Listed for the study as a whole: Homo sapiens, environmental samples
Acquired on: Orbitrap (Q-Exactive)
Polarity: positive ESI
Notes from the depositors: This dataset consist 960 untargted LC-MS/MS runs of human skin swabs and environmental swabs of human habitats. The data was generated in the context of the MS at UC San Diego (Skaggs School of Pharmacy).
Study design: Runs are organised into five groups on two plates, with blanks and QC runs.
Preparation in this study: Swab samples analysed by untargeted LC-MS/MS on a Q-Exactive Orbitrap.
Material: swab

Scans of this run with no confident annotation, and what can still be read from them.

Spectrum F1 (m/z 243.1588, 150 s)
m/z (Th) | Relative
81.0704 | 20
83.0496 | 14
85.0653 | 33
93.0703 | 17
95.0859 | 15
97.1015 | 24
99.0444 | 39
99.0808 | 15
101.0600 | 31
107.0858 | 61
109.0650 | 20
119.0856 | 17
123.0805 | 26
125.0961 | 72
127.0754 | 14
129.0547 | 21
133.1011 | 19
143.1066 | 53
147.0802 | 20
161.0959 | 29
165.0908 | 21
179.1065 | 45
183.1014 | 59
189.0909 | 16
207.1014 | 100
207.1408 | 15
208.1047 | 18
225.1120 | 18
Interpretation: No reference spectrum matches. No confident formula. Neutral losses: C6H10O4 to 97.1015. Low-mass fragments fit 143.1066 C8H15O2+, 129.0547 C6H9O3+, 127.0754 C7H11O2+, 109.0650 C7H9O+, 107.0858 C8H11+, 101.0600 C5H9O2+, 99.0808 C6H11O+, 99.0444 C5H7O2+, 97.1015 C7H13+, 95.0859 C7H11+, 93.0703 C7H9+, 85.0653 C5H9O+, 83.0496 C5H7O+, 81.0704 C6H9+.

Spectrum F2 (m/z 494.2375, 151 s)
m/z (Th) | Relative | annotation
133.0647 | 4 | C9H9O+
181.0494 | 10 | C9H9O4+
211.0751 | 13 | C14H11O2+
223.0755 | 13 | C15H11O2+
223.1105 | 7 | 
225.0908 | 4 | C15H13O2+
237.0906 | 35 | C16H13O2+
238.0947 | 8 | 
251.1057 | 7 | 
251.1426 | 7 | C18H19O+
261.1269 | 25 | C19H17O+
262.1303 | 6 | 
279.1375 | 100 | 
280.1409 | 24 | 
297.1480 | 57 | C19H21O3+
298.1515 | 16 | 
Interpretation: Ion formula C25H36NO9+; adduct and structure open.

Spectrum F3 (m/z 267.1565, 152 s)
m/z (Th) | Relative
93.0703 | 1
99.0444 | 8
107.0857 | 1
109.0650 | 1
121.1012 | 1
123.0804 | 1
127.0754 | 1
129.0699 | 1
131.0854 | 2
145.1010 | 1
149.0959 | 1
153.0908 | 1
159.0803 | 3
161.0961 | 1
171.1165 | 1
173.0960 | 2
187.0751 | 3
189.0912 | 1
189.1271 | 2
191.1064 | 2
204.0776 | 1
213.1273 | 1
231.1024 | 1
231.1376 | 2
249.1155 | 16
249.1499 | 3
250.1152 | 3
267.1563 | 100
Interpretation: Ion formula C13H24NaO4+; adduct and structure open. This ion alone may not settle the call.

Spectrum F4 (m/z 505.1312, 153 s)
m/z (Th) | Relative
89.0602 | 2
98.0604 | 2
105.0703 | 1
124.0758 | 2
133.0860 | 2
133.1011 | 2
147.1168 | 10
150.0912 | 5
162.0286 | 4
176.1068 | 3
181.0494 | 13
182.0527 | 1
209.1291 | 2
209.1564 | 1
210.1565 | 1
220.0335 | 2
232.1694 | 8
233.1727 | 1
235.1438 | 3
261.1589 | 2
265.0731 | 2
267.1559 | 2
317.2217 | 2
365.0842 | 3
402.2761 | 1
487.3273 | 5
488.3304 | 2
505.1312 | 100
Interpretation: Ion formula C22H26NaO12+; adduct and structure open. A better scan would help confirm this.

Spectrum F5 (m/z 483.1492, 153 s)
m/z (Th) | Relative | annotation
137.0596 | 7 | C8H9O2+
140.0466 | 3 | 
151.0388 | 15 | C8H7O3+
153.1272 | 7 | C10H17O+
181.0493 | 100 | C9H9O4+
182.0527 | 12 | 
199.0596 | 4 | 
231.0648 | 9 | C13H11O4+
325.0914 | 4 | 
Interpretation: Tentatively 4-Hydroxy-2-methoxyphenol 1-O-(6-O-syringoyl)glucoside, COc1cc(O)ccc1OC1OC(COC(=O)c2cc(OC)c(O)c(OC)c2)C(O)C(O)C1O or a related isomer (C22H26O12, [M+H]+).
Candidates for C22H26O12 [M+H]+, with the chance of each: COc1cc(OC2OC(COC(=O)c3cc(OC)c(O)c(OC)c3)C(O)C(O)C2O)ccc1O 13%; 4-Hydroxy-2-methoxyphenol 1-O-(6-O-syringoyl)glucoside, COc1cc(O)ccc1OC1OC(COC(=O)c2cc(OC)c(O)c(OC)c2)C(O)C(O)C1O 7%; something else 80%

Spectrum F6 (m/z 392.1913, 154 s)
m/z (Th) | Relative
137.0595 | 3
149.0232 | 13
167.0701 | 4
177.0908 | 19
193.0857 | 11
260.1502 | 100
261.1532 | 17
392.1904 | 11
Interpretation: Reads as magnesium adduct ion (MgC16H33N2O5Cl+).

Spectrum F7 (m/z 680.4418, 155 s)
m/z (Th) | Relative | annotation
87.0445 | 15 | C4H7O2+
89.0602 | 100 | C4H9O2+
90.0636 | 5 | 
131.0703 | 6 | C6H11O3+
133.0859 | 75 | C6H13O3+
134.0891 | 5 | 
137.0596 | 5 | C8H9O2+
175.0964 | 3 | 
177.1120 | 24 | C8H17O4+
181.0493 | 19 | C9H9O4+
221.1384 | 4 | 
635.3864 | 7 | C28H59O15+ (loss of C2H7N)
636.3874 | 3 | 
680.4419 | 10 | C30H66NO15+ (precursor)
Interpretation: Ion C30H66NO15+, likely [M+NH4]+ of C30H62O15; structure open.
Candidates for C30H62O15 [M+NH4]+, with the chance of each: CCOCCOCCOCCOCCOCCOCCOCCOCCOCCOCCOCCOCCOCCOCCO 43%; OCCOCCOCCOCCOCCOCCOCCCCOCCOCCOCCOCCOCCOCCOCCO 17%; something else 40%

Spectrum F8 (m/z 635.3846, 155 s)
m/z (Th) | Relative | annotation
87.0445 | 15 | C4H7O2+
89.0602 | 100 | C4H9O2+
90.0634 | 4 | 
131.0703 | 4 | 
133.0859 | 58 | C6H13O3+
134.0892 | 4 | 
177.1120 | 15 | C8H17O4+
181.0493 | 8 | C9H9O4+
Interpretation: [M+H]+ of C28H58O15, probably HO-PEG14-OH, OCCOCCOCCOCCOCCOCCOCCOCCOCCOCCOCCOCCOCCOCCO. Class: Organooxygen compounds.
Candidates for C28H58O15 [M+H]+, with the chance of each: HO-PEG14-OH, OCCOCCOCCOCCOCCOCCOCCOCCOCCOCCOCCOCCOCCOCCO 83%; something else 17%

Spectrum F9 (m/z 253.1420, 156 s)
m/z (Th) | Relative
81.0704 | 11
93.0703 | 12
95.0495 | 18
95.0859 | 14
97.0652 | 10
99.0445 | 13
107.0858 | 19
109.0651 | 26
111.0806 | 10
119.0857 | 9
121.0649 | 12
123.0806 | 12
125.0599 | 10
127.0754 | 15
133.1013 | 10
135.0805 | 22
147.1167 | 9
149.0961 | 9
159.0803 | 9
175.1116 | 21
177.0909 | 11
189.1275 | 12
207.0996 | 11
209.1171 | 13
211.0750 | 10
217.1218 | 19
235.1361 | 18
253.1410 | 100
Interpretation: Possibly a dimer of the ion at 127.0754. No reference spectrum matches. No confident formula. Neutral losses: 2 H2O to 217.1218, C2H6O to 207.0996. Low-mass fragments fit 149.0961 C10H13O+, 147.1167 C11H15+, 135.0805 C9H11O+, 133.1013 C10H13+, 127.0754 C7H11O2+, 125.0599 C7H9O2+, 121.0649 C8H9O+, 119.0857 C9H11+, 111.0806 C7H11O+, 109.0651 C7H9O+, 107.0858 C8H11+, 99.0445 C5H7O2+, 97.0652 C6H9O+, 95.0859 C7H11+, 95.0495 C6H7O+, 93.0703 C7H9+, 81.0704 C6H9+.

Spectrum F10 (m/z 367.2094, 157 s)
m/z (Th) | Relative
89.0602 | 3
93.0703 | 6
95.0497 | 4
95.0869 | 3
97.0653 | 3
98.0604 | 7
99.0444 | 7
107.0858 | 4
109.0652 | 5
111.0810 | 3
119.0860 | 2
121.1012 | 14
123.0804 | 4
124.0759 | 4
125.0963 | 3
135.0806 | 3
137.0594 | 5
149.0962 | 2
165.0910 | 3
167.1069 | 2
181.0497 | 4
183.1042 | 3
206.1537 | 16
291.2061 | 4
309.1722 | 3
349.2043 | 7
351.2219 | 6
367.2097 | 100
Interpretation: Tentative composition C18H32NaO6+. A better scan would help confirm this.

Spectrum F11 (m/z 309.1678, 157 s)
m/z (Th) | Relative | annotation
81.0704 | 11 | C6H9+
86.0605 | 19 | 
93.0703 | 15 | C7H9+
95.0494 | 14 | C6H7O+
95.0859 | 16 | C7H11+
99.0444 | 31 | C5H7O2+
99.0807 | 11 | C6H11O+
105.0701 | 12 | C8H9+
107.0858 | 21 | C8H11+
109.0650 | 23 | C7H9O+
119.0855 | 12 | C9H11+
121.1013 | 12 | C9H13+
123.0805 | 23 | 
125.0961 | 47 | 
127.0754 | 13 | C7H11O2+
127.1118 | 12 | C8H15O+
133.1012 | 12 | C10H13+
135.0804 | 14 | C9H11O+
137.0596 | 12 | C8H9O2+
149.0961 | 17 | C10H13O+
153.0907 | 14 | C9H13O2+
155.1066 | 12 | C9H15O2+
163.1115 | 11 | C11H15O+
165.0909 | 12 | C10H13O2+
181.0493 | 31 | 
181.1220 | 13 | C11H17O2+
211.0751 | 15 | 
309.1665 | 100 | C15H26NaO5+ (precursor)
Interpretation: Tentative composition C15H26NaO5+. Possibly formed in the source.

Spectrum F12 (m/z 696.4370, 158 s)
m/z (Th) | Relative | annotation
87.0446 | 16 | C4H7O2+
89.0602 | 100 | C4H9O2+
90.0634 | 5 | 
131.0703 | 5 | C6H11O3+
133.0860 | 62 | C6H13O3+
134.0893 | 4 | 
175.0964 | 4 | 
177.1120 | 17 | C8H17O4+
221.1382 | 3 | 
679.4109 | 3 | 
Interpretation: [M+NH4]+ of C30H62O16, probably HO-PEG15-OH, OCCOCCOCCOCCOCCOCCOCCOCCOCCOCCOCCOCCOCCOCCOCCO. Class: Organooxygen compounds.
Candidates for C30H62O16 [M+NH4]+, with the chance of each: HO-PEG15-OH, OCCOCCOCCOCCOCCOCCOCCOCCOCCOCCOCCOCCOCCOCCOCCO 89%; something else 11%

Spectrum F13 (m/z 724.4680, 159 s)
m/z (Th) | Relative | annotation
87.0445 | 18 | C4H7O2+
89.0602 | 100 | C4H9O2+
90.0635 | 5 | 
131.0702 | 6 | C6H11O3+
133.0859 | 69 | C6H13O3+
134.0893 | 5 | 
175.0966 | 4 | 
177.1119 | 23 | C8H17O4+
221.1381 | 4 | 
679.4100 | 6 | C30H63O16+ (loss of C2H7N)
724.4649 | 11 | C32H70NO16+ (precursor)
Interpretation: Tentative composition C32H70NO16+.
Candidates for C32H66O16 [M+NH4]+, with the chance of each: OCCOCCOCCOCCOCCOCCOCCOCCCCOCCOCCOCCOCCOCCOCCOCCO (in silico) 11%; CCOCCOCCOCCOCCOCCOCCOCCOCCOCCOCCOCCOCCOCCOCCOCCO 4%; something else 85%

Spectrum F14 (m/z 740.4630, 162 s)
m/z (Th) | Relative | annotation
87.0446 | 18 | C4H7O2+
89.0602 | 100 | C4H9O2+
90.0634 | 5 | 
131.0703 | 6 | C6H11O3+
133.0859 | 66 | C6H13O3+
134.0892 | 5 | 
175.0963 | 4 | 
177.1120 | 19 | C8H17O4+
221.1380 | 3 | 
Interpretation: [M+NH4]+ of C32H66O17, probably HO-PEG16-OH, OCCOCCOCCOCCOCCOCCOCCOCCOCCOCCOCCOCCOCCOCCOCCOCCO.
Candidates for C32H66O17 [M+NH4]+, with the chance of each: HO-PEG16-OH, OCCOCCOCCOCCOCCOCCOCCOCCOCCOCCOCCOCCOCCOCCOCCOCCO 84%; something else 16%

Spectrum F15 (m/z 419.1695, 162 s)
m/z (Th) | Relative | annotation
86.0605 | 6 | 
107.0494 | 9 | C7H7O+
145.0647 | 8 | C10H9O+
159.0803 | 6 | C11H11O+
167.0701 | 51 | C9H11O3+
168.0734 | 6 | 
173.0595 | 22 | C11H9O2+
187.0752 | 7 | C12H11O2+
190.0622 | 5 | 
205.0857 | 32 | C12H13O3+
206.0891 | 5 | 
217.0856 | 28 | C13H13O3+
218.0891 | 5 | 
247.0962 | 13 | C14H15O4+
263.1060 | 5 | 
269.0804 | 6 | C16H13O4+
291.1009 | 7 | C19H15O3+
315.0857 | 63 | C17H15O6+
316.0893 | 15 | 
323.1265 | 5 | 
330.1093 | 100 | C18H18O6+•
331.1130 | 28 | 
343.1169 | 9 | C19H19O6+ (loss of C3H8O2)
351.1217 | 10 | C21H19O5+ (loss of CH8O3)
369.1320 | 4 | 
383.1483 | 15 | C22H23O6+ (loss of 2 H2O)
384.1520 | 4 | 
401.1587 | 5 | C22H25O7+ (loss of H2O)
Interpretation: Likely syringaresinol, COc1cc(C2OCC3C(c4cc(OC)c(O)c(OC)c4)OCC23)cc(OC)c1O or a close isomer (C22H26O8, [M+H]+).
Candidates for C22H26O8 [M+H]+, with the chance of each: syringaresinol, COc1cc(C2OCC3C(c4cc(OC)c(O)c(OC)c4)OCC23)cc(OC)c1O 44%; something else 56%

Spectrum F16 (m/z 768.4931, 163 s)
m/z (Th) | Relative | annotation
87.0445 | 18 | C4H7O2+
89.0602 | 100 | C4H9O2+
90.0635 | 5 | 
131.0703 | 6 | C6H11O3+
133.0859 | 72 | C6H13O3+
134.0892 | 5 | 
175.0963 | 4 | 
177.1119 | 22 | C8H17O4+
723.4299 | 3 | 
768.4830 | 10 | 
Interpretation: Ion C34H74NO17+, likely [M+NH4]+ of C34H70O17; structure open. Class: Organooxygen compounds.
Candidates for C34H70O17 [M+NH4]+, with the chance of each: CCC(CO)(COCCOCCOCCOCCOCCOCCOCCO)COCCOCCOCCOCCOCCOCCOCCO (in silico) 7%; CCC(COCCOCCOCCOCCO)(COCCOCCOCCOCCOCCO)COCCOCCOCCOCCOCCO (in silico) 4%; something else 89%

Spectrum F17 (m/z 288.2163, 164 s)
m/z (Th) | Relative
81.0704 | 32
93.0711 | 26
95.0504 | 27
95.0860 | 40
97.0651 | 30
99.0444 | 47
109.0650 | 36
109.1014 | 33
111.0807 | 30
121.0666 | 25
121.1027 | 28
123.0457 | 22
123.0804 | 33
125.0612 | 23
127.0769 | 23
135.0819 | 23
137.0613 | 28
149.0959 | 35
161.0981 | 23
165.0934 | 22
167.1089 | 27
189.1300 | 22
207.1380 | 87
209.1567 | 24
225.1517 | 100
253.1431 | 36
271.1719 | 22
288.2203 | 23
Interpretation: Ion C15H30NO4+, likely [M+NH4]+ of C15H26O4; structure open.

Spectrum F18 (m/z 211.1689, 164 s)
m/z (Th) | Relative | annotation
81.0704 | 15 | C6H9+
83.0496 | 11 | C5H7O+
83.0860 | 8 | C6H11+
85.0653 | 5 | C5H9O+
93.0703 | 10 | C7H9+
95.0859 | 31 | C7H11+
105.0702 | 7 | C8H9+
107.0858 | 24 | C8H11+
109.0650 | 14 | C7H9O+
109.1014 | 100 | C8H13+
110.1047 | 10 | 
119.0856 | 26 | 
121.1013 | 14 | C9H13+ (loss of C4H10O2)
123.0805 | 15 | 
123.1169 | 11 | C9H15+ (loss of C4H8O2)
133.1011 | 25 | C10H13+ (loss of C3H10O2)
135.1168 | 89 | C10H15+ (loss of C3H8O2)
136.1201 | 12 | 
137.0960 | 21 | C9H13O+ (loss of C4H10O)
149.1324 | 8 | C11H17+ (loss of C2H6O2)
151.1116 | 12 | C10H15O+ (loss of C3H8O)
151.1480 | 16 | C11H19+ (loss of C2H4O2)
153.0908 | 5 | C9H13O2+ (loss of C4H10)
167.0701 | 61 | 
168.0734 | 8 | 
175.1479 | 30 | C13H19+ (loss of 2 H2O)
176.1512 | 5 | 
193.1585 | 24 | C13H21O+ (loss of H2O)
Interpretation: Ion C13H23O2+, likely [M+H]+ of C13H22O2; structure open.

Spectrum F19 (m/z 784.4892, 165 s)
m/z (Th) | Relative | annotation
87.0446 | 20 | C4H7O2+
89.0602 | 100 | C4H9O2+
90.0634 | 4 | 
131.0704 | 6 | C6H11O3+
133.0860 | 63 | C6H13O3+
134.0893 | 4 | 
175.0964 | 4 | 
177.1120 | 17 | C8H17O4+
Interpretation: [M+NH4]+ of C34H70O18, probably HO-PEG17-OH, OCCOCCOCCOCCOCCOCCOCCOCCOCCOCCOCCOCCOCCOCCOCCOCCOCCO. Class: Organooxygen compounds.
Candidates for C34H70O18 [M+NH4]+, with the chance of each: HO-PEG17-OH, OCCOCCOCCOCCOCCOCCOCCOCCOCCOCCOCCOCCOCCOCCOCCOCCOCCO 87%; something else 13%
